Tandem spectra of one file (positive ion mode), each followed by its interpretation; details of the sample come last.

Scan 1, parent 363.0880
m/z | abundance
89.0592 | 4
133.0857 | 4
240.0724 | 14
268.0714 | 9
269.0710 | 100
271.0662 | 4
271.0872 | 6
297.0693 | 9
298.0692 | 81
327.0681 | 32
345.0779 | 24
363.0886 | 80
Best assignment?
Neutral losses: H2O to 345.0779, 2 H2O to 327.0681. No formula scored well. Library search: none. Retention time: 335 s.

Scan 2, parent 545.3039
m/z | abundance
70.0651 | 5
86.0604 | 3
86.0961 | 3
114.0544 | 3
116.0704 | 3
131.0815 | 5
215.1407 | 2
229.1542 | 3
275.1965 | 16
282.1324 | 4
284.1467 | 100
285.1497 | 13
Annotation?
Tentative composition C24H46N2NaO10+. This ion alone may not settle the call. Retention time: 356 s.
Annotated peaks: 284.1467 = C12H23NNaO5+ | 131.0815 = C5H11N2O2+ | 70.0651 = C4H8N+

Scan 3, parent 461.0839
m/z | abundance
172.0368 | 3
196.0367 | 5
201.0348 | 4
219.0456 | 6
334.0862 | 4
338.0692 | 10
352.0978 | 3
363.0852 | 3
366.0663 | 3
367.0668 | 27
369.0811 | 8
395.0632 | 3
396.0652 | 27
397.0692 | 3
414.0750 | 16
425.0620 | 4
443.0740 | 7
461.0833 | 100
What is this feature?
Neutral losses: H2O to 443.0740, 2 H2O to 425.0620. No formula scored well. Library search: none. Retention time: 368 s.

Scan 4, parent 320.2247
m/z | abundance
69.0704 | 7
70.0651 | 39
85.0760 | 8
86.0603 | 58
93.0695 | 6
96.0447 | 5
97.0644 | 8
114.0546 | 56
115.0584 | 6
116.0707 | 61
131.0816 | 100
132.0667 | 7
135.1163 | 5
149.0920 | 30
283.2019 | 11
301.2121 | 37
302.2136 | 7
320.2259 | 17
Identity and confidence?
Fragments with one fitting formula: 116.0707 C5H10NO2+, 114.0546 C5H8NO2+, 93.0695 C7H9+, 86.0603 C4H8NO+, 85.0760 C4H9N2+, 70.0651 C4H8N+, 69.0704 C5H9+. Possible markers: 70.0651 (proline immonium). No formula scored well. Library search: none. Retention time: 378 s.

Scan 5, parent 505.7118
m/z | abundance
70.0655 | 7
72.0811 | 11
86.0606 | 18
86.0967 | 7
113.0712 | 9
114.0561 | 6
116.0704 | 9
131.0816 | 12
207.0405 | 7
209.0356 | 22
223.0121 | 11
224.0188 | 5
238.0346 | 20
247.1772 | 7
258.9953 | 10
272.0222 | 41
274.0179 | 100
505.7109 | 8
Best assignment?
Fragments with one fitting formula: 116.0704 C5H10NO2+, 114.0561 C5H8NO2+, 113.0712 C5H9N2O+, 86.0967 C5H12N+, 86.0606 C4H8NO+, 72.0811 C4H10N+, 70.0655 C4H8N+. No formula scored well. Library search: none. Retention time: 379 s.

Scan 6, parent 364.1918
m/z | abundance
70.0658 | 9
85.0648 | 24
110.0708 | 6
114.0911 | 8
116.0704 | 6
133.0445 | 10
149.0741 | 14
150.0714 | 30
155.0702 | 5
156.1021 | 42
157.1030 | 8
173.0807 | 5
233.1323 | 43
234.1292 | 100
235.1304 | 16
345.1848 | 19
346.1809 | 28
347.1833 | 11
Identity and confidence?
Neutral losses: H2O to 346.1809. Fragments with one fitting formula: 116.0704 C5H10NO2+, 70.0658 C4H8N+. No formula scored well. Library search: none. Retention time: 385 s.

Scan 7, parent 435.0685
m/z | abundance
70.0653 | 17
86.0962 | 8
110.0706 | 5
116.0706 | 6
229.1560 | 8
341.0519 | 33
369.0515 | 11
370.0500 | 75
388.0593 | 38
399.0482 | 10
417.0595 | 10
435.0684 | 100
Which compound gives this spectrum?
Neutral losses: H2O to 417.0595, 2 H2O to 399.0482. Fragments with one fitting formula: 116.0706 C5H10NO2+, 86.0962 C5H12N+, 70.0653 C4H8N+. Possible markers: 70.0653 (proline immonium). No formula scored well. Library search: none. Retention time: 385 s.

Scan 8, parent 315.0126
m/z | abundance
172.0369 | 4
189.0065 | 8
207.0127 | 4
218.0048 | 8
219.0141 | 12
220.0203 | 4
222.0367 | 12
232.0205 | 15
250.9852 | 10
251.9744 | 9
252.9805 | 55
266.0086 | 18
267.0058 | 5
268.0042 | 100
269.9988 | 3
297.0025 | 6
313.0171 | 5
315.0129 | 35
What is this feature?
Candidate ion formulas, none certain: C10H11F2KN2O3P+, score 0.12. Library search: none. Retention time: 390 s.

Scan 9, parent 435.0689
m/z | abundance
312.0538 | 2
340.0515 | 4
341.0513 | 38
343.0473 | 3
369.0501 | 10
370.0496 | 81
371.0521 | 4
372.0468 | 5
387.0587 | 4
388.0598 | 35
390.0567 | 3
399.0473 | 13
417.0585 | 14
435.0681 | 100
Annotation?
Neutral losses: H2O to 417.0585, 2 H2O to 399.0473. No formula scored well. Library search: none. Retention time: 408 s.

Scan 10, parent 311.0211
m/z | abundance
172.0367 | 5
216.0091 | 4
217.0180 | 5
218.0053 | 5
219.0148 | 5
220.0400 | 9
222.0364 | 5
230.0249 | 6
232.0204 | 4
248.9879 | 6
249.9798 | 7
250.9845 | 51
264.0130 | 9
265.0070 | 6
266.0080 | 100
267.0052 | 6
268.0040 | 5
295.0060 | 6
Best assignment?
No formula scored well. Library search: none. Retention time: 411 s.

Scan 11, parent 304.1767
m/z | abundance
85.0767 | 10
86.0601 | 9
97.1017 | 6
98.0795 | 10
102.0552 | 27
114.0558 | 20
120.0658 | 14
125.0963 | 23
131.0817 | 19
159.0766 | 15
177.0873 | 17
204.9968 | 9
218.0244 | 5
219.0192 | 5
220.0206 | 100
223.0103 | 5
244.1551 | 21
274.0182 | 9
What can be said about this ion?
Neutral losses: C2H4O2 to 244.1551. Fragments with one fitting formula: 120.0658 C4H10NO3+, 114.0558 C5H8NO2+, 102.0552 C4H8NO2+, 97.1017 C7H13+, 86.0601 C4H8NO+, 85.0767 C4H9N2+. No formula scored well. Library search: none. Retention time: 441 s.

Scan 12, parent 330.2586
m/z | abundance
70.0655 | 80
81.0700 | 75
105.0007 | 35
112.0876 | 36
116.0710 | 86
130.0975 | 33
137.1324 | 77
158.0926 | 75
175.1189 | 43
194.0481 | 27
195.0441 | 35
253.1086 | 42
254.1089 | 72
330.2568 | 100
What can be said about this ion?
Likely formula C16H32N4O3 ([M+H]+, ion C16H33N4O3+). The selected precursor is its M+1 isotope peak. Retention time: 449 s.

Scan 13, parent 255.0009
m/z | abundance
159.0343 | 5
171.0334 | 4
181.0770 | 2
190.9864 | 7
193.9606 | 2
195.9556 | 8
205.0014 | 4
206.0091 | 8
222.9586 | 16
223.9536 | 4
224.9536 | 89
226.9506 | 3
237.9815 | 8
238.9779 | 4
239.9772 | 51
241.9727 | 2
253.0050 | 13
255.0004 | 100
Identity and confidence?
Likely inorganic or metal-containing ion. Retention time: 449 s.

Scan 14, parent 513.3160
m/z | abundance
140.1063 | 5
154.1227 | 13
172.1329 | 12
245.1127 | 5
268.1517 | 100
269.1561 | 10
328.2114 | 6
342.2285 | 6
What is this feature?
Tentative composition C24H46N2NaO8+. This ion alone may not settle the call. Retention time: 453 s.
Annotated peaks: 342.2285 = C18H32NO5+ | 268.1517 = C12H23NNaO4+ | 172.1329 = C9H18NO2+ | 154.1227 = C9H16NO+ | 140.1063 = C8H14NO+

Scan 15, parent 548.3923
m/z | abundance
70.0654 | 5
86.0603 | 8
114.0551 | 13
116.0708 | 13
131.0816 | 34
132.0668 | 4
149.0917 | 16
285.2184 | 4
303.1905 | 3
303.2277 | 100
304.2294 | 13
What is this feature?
Fragments with one fitting formula: 149.0917 C5H13N2O3+, 116.0708 C5H10NO2+, 114.0551 C5H8NO2+, 86.0603 C4H8NO+, 70.0654 C4H8N+. No formula scored well. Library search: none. Retention time: 456 s.

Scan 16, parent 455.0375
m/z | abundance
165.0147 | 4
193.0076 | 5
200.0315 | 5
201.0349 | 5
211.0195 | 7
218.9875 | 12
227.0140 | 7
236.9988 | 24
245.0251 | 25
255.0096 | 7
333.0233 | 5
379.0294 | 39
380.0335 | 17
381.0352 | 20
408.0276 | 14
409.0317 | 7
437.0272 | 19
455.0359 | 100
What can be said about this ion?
Neutral losses: H2O to 437.0272, CH2O2 to 409.0317, C2H2O3 to 381.0352. Candidate ion formulas, none certain: C17H15N2O11S+, score 0.13. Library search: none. Retention time: 467 s.

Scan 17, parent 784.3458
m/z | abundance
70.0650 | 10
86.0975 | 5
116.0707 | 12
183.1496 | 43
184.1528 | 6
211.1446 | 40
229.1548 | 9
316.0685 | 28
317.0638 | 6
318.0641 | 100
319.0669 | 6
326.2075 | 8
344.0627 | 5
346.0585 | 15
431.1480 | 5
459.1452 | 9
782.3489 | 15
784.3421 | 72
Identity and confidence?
Fragments with one fitting formula: 116.0707 C5H10NO2+, 70.0650 C4H8N+. No formula scored well. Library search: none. Retention time: 489 s.

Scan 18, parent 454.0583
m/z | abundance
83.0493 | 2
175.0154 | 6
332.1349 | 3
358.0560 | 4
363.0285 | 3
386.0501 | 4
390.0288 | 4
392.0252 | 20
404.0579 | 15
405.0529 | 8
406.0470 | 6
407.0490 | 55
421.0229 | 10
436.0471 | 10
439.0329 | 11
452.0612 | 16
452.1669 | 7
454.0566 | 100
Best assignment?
Neutral losses: H2O to 436.0471. Candidate ion formulas, none certain: C16H17NNaO13+, score 0.68; C11H21NO16P+, score 0.12. Top candidate: [M+Na]+ of C16H17NO13. Under C16H17NNaO13+: assigned ions: 436.0471 C16H15NNaO12+, 358.0560 C15H13NNaO8+. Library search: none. Retention time: 522 s.

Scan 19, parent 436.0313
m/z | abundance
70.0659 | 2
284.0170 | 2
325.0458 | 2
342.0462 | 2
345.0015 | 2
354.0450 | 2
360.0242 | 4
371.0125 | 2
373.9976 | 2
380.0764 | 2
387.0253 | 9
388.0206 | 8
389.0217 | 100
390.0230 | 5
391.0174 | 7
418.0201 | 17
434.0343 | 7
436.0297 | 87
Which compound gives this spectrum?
Neutral losses: H2O to 418.0201. No formula scored well. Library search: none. Retention time: 524 s.

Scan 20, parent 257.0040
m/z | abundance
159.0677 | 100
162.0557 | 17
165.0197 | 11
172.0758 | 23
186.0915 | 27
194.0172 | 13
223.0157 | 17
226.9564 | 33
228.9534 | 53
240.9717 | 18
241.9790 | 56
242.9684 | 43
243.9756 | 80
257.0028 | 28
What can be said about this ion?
Probably not a sample metabolite as such: calcium adduct ion, CaC5H10N2O6Na+. Retention time: 542 s.

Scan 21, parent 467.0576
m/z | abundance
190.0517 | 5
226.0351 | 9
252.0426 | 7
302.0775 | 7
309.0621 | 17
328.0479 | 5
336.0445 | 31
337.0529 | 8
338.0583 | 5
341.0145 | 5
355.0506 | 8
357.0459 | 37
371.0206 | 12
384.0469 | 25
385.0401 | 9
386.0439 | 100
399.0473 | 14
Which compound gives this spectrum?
Candidate ion formulas, none certain: C19H19N2O8S2+, score 0.14. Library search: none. Retention time: 588 s.

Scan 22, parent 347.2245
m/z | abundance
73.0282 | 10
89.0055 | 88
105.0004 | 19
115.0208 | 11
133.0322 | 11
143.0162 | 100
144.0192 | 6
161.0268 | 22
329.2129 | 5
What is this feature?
Tentatively 3-(3-dodecoxy-3-oxopropyl)sulfanylpropanoic acid, CCCCCCCCCCCCOC(=O)CCSCCC(=O)O or a related isomer (C18H34O4S, [M+H]+). Retention time: 865 s.
Possible structures for C18H34O4S [M+H]+ (probability): 3-(3-dodecoxy-3-oxopropyl)sulfanylpropanoic acid, CCCCCCCCCCCCOC(=O)CCSCCC(=O)O: 60% | other: 40%
Annotated peaks: 329.2129 = C18H33O3S+ | 161.0268 = C6H9O3S+ | 143.0162 = C6H7O2S+ | 133.0322 = C5H9O2S+ | 115.0208 = C5H7OS+ | 105.0004 = C3H5O2S+ | 89.0055 = C3H5OS+ | 73.0282 = C3H5O2+

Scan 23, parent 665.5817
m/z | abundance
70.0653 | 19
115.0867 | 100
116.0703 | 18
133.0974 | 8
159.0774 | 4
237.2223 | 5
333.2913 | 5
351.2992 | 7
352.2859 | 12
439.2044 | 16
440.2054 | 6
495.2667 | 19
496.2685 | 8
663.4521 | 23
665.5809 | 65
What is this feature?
Likely formula C40H76N2O5 ([M+H]+, ion C40H77N2O5+). Retention time: 1323 s.
Possible structures for C40H76N2O5 [M+H]+ (probability): CCCCCCCCCC=CCCCCCCCC(=O)OC(CCCCCCCC)CCCCCCC(=O)NC(CCCN)C(=O)O: 25% | CCCCCCC=CCCCCCCCC(=O)OC(CCCCCCCCCC)CCCCCCCC(=O)NC(CCCN)C(=O)O: 5% | CCCCCCCCCC=CCCCCCCCC(=O)OC(CCCCCCC)CCCCCCCC(=O)NC(CCCN)C(=O)O (in silico): 5% | CCCCCCCCCCCCCC(CC(=O)NC(CCCN)C(=O)O)OC(=O)CCCCCCCCCC1CC1CCCCCC: 5% | other: 60%
Annotated peaks: 665.5809 = C40H77N2O5+ precursor | 352.2859 = C21H38NO3+ | 351.2992 = C21H39N2O2+ | 333.2913 = C21H37N2O+ | 237.2223 = C16H29O+ | 133.0974 = C5H13N2O2+ | 116.0703 = C5H10NO2+ | 115.0867 = C5H11N2O+ | 70.0653 = C4H8N+

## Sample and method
Organism: Burkholderia cenocepacia
Mass spectrometer: impact II
Sample: strain: K56-2; method: positive mode, impact II; extract: C18 SPE; genotype: hmgA mutant (pyomelanin-producing); medium: M9 minimal medium
Dataset: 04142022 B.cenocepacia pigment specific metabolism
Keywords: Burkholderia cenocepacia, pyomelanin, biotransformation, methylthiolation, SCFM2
